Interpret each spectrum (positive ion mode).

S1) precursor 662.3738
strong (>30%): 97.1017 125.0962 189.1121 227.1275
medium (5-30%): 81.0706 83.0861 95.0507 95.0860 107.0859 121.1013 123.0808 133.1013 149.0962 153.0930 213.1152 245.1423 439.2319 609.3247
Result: Ion formula probably C32H56NO13+. A better scan would help confirm this. Confidence 0.73. RT 4.6 min.
Annotated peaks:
m/z 81.0706 C6H9+
m/z 83.0861 C6H11+
m/z 95.0860 C7H11+
m/z 97.1017 C7H13+
m/z 107.0859 C8H11+
m/z 121.1013 C9H13+
m/z 133.1013 C10H13+
m/z 149.0962 C10H13O+
m/z 189.1121 C9H17O4+
m/z 213.1152 C14H15NO+•
m/z 227.1275 C12H19O4+
m/z 245.1423 C15H19NO2+•
m/z 439.2319 C23H35O8+

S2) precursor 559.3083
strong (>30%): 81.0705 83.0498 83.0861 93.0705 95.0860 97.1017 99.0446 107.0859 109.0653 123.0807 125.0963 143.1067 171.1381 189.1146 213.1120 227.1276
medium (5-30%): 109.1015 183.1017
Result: Low-mass fragments fit 171.1381 C10H19O2+, 143.1067 C8H15O2+, 109.1015 C8H13+, 109.0653 C7H9O+, 107.0859 C8H11+, 99.0446 C5H7O2+, 97.1017 C7H13+, 95.0860 C7H11+, 93.0705 C7H9+, 83.0861 C6H11+, 83.0498 C5H7O+, 81.0705 C6H9+. Ranked ion formulas (unconfirmed): C32H47O6S+ (score 0.19, explains 95%); C26H48NaO11+ (score 0.12, explains 95%). RT 4.6 min.

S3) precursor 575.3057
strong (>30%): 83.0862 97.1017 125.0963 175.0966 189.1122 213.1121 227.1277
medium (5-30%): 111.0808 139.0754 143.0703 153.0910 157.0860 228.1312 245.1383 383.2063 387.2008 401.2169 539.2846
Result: Ion formula probably C28H47O12+. RT 4.6 min.
Annotated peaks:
m/z 83.0862 C6H11+
m/z 97.1017 C7H13+
m/z 111.0808 C7H11O+
m/z 139.0754 C8H11O2+
m/z 143.0703 C7H11O3+
m/z 153.0910 C9H13O2+
m/z 157.0860 C8H13O3+
m/z 175.0966 C8H15O4+
m/z 189.1122 C9H17O4+
m/z 213.1121 C11H17O4+
m/z 227.1277 C12H19O4+
m/z 245.1383 C12H21O5+
m/z 383.2063 C20H31O7+
m/z 387.2008 C19H31O8+
m/z 401.2169 C20H33O8+
m/z 539.2846 C28H43O10+ (2 H2O lost)

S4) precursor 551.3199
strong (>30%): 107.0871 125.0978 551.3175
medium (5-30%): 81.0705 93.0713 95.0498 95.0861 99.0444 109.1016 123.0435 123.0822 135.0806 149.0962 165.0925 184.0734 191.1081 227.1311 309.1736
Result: Low-mass fragments fit 149.0962 C10H13O+, 135.0806 C9H11O+, 109.1016 C8H13+, 99.0444 C5H7O2+, 95.0861 C7H11+, 95.0498 C6H7O+, 81.0705 C6H9+. RT 4.6 min.

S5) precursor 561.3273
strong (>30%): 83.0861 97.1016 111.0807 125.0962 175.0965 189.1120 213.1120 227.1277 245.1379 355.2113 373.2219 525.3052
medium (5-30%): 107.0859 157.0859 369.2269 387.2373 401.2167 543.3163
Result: Ion formula probably C28H49O11+. RT 4.6 min.
Annotated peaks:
m/z 83.0861 C6H11+
m/z 97.1016 C7H13+
m/z 107.0859 C8H11+
m/z 111.0807 C7H11O+
m/z 157.0859 C8H13O3+
m/z 175.0965 C8H15O4+
m/z 189.1120 C9H17O4+
m/z 213.1120 C11H17O4+
m/z 227.1277 C12H19O4+
m/z 245.1379 C12H21O5+
m/z 355.2113 C19H31O6+
m/z 369.2269 C20H33O6+
m/z 373.2219 C19H33O7+
m/z 387.2373 C20H35O7+
m/z 401.2167 C20H33O8+
m/z 525.3052 C28H45O9+ (2 H2O lost)
m/z 543.3163 C28H47O10+ (H2O lost)

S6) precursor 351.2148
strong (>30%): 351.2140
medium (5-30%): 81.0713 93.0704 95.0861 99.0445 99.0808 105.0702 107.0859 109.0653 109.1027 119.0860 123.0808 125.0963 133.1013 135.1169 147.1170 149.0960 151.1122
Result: Ion formula probably C18H32NaO5+. Confidence 0.58. RT 4.6 min.
Annotated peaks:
m/z 93.0704 C7H9+
m/z 95.0861 C7H11+
m/z 99.0445 C5H7O2+
m/z 99.0808 C6H11O+
m/z 105.0702 C8H9+
m/z 107.0859 C8H11+
m/z 109.0653 C7H9O+
m/z 119.0860 C9H11+
m/z 133.1013 C10H13+
m/z 135.1169 C10H15+
m/z 147.1170 C11H15+
m/z 149.0960 C10H13O+
m/z 151.1122 C10H15O+
m/z 351.2140 precursor

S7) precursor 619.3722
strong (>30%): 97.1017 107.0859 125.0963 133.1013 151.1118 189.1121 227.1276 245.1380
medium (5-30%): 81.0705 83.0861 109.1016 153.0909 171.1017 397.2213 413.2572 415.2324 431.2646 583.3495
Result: Low-mass fragments fit 171.1017 C9H15O3+, 151.1118 C10H15O+, 133.1013 C10H13+, 109.1016 C8H13+, 107.0859 C8H11+, 97.1017 C7H13+, 83.0861 C6H11+, 81.0705 C6H9+. Ranked ion formulas (unconfirmed): C30H56N2O9P+ (score 0.08, explains 100%). RT 4.6 min.

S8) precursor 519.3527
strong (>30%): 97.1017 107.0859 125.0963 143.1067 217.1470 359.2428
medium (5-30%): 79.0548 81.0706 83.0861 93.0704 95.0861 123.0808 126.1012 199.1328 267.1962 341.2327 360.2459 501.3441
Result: Ion formula probably C27H51O9+. RT 4.6 min.
Annotated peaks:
m/z 79.0548 C6H7+
m/z 81.0706 C6H9+
m/z 83.0861 C6H11+
m/z 93.0704 C7H9+
m/z 95.0861 C7H11+
m/z 97.1017 C7H13+
m/z 107.0859 C8H11+
m/z 143.1067 C8H15O2+
m/z 199.1328 C11H19O3+
m/z 267.1962 C16H27O3+
m/z 341.2327 C19H33O5+
m/z 359.2428 C19H35O6+
m/z 501.3441 C27H49O8+ (H2O lost)

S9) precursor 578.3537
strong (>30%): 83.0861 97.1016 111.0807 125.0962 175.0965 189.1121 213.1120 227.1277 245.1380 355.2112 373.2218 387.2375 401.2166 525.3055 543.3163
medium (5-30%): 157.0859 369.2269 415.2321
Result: Ion formula probably C28H52NO11+. RT 4.7 min.
Annotated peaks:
m/z 83.0861 C6H11+
m/z 97.1016 C7H13+
m/z 111.0807 C7H11O+
m/z 157.0859 C8H13O3+
m/z 175.0965 C8H15O4+
m/z 189.1121 C9H17O4+
m/z 213.1120 C11H17O4+
m/z 227.1277 C12H19O4+
m/z 245.1380 C12H21O5+
m/z 355.2112 C19H31O6+
m/z 369.2269 C20H33O6+
m/z 373.2218 C19H33O7+
m/z 387.2375 C20H35O7+
m/z 401.2166 C20H33O8+
m/z 415.2321 C21H35O8+
m/z 525.3055 C28H45O9+ (2 H2O + NH3 lost)
m/z 543.3163 C28H47O10+ (H2O + NH3 lost)

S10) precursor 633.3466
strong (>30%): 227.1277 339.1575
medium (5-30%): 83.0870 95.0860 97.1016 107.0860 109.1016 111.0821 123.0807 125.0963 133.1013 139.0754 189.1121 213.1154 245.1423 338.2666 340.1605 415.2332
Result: Low-mass fragments fit 133.1013 C10H13+, 109.1016 C8H13+, 107.0860 C8H11+, 97.1016 C7H13+, 95.0860 C7H11+. RT 4.6 min.

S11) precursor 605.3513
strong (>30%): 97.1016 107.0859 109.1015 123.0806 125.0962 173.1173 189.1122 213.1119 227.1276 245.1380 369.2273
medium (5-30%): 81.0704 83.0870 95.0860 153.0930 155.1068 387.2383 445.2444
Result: Ion formula probably C30H53O12+. Confidence 0.51. RT 4.6 min.
Annotated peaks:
m/z 81.0704 C6H9+
m/z 95.0860 C7H11+
m/z 97.1016 C7H13+
m/z 107.0859 C8H11+
m/z 109.1015 C8H13+
m/z 155.1068 C9H15O2+
m/z 173.1173 C9H17O3+
m/z 189.1122 C9H17O4+
m/z 213.1119 C11H17O4+
m/z 227.1276 C12H19O4+
m/z 245.1380 C12H21O5+
m/z 369.2273 C20H33O6+
m/z 387.2383 C20H35O7+
m/z 445.2444 C22H37O9+

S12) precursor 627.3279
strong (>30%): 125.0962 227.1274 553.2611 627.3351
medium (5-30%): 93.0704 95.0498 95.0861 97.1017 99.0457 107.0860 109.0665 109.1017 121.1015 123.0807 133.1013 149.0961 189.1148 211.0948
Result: Low-mass fragments fit 149.0961 C10H13O+, 133.1013 C10H13+, 121.1015 C9H13+, 109.1017 C8H13+, 107.0860 C8H11+, 97.1017 C7H13+, 95.0861 C7H11+, 95.0498 C6H7O+, 93.0704 C7H9+. RT 4.6 min.

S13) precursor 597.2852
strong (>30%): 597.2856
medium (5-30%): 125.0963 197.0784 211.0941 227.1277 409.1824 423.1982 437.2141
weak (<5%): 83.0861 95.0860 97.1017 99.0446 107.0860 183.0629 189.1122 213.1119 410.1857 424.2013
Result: Ion formula probably C28H46NaO12+. RT 4.6 min.
Annotated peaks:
m/z 83.0861 C6H11+
m/z 95.0860 C7H11+
m/z 97.1017 C7H13+
m/z 99.0446 C5H7O2+
m/z 107.0860 C8H11+
m/z 183.0629 C7H12NaO4+
m/z 189.1122 C9H17O4+
m/z 197.0784 C8H14NaO4+
m/z 211.0941 C9H16NaO4+
m/z 213.1119 C11H17O4+
m/z 227.1277 C12H19O4+
m/z 409.1824 C19H30NaO8+
m/z 423.1982 C20H32NaO8+
m/z 437.2141 C21H34NaO8+
m/z 597.2856 precursor

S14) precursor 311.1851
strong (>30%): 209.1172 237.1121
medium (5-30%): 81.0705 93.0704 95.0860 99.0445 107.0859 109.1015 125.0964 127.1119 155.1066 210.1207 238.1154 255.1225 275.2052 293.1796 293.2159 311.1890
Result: Likely formula C17H26O5 ([M+H]+, ion C17H27O5+). Confidence 0.89. RT 4.6 min.
Annotated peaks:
m/z 81.0705 C6H9+
m/z 93.0704 C7H9+
m/z 95.0860 C7H11+
m/z 99.0445 C5H7O2+
m/z 107.0859 C8H11+
m/z 109.1015 C8H13+
m/z 127.1119 C8H15O+
m/z 155.1066 C9H15O2+
m/z 209.1172 C12H17O3+
m/z 237.1121 C13H17O4+ (C4H10O lost)
m/z 255.1225 C13H19O5+ (C4H8 lost)
m/z 311.1890 precursor

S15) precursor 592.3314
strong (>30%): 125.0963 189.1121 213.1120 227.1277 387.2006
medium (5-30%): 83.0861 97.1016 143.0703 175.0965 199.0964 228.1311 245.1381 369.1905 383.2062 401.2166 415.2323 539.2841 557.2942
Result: Ion formula probably C28H50NO12+. RT 4.6 min.
Annotated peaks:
m/z 83.0861 C6H11+
m/z 97.1016 C7H13+
m/z 143.0703 C7H11O3+
m/z 175.0965 C8H15O4+
m/z 189.1121 C9H17O4+
m/z 199.0964 C10H15O4+
m/z 213.1120 C11H17O4+
m/z 227.1277 C12H19O4+
m/z 245.1381 C12H21O5+
m/z 369.1905 C19H29O7+
m/z 383.2062 C20H31O7+
m/z 387.2006 C19H31O8+
m/z 401.2166 C20H33O8+
m/z 415.2323 C21H35O8+
m/z 539.2841 C28H43O10+ (2 H2O + NH3 lost)
m/z 557.2942 C28H45O11+ (H2O + NH3 lost)

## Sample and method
Source given for the study: Homo sapiens
Acquired on: Q Exactive
Preparation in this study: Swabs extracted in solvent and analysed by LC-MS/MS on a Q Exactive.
Area: gas
Material: car surface swab
Dataset: MS Group 3 through 3
